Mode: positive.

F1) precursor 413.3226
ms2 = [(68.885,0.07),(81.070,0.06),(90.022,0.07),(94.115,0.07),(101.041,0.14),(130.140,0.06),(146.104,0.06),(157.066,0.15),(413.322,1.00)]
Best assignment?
The ion is C22H46NaO5+. Another ion of the same compound would help confirm this. Eluted at 11.2 min.

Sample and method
Organisms in the study include: Bacteria, Fungi
MS platform: Q Exactive Plus
Setting: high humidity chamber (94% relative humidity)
Material: building material coupon swab
Dataset: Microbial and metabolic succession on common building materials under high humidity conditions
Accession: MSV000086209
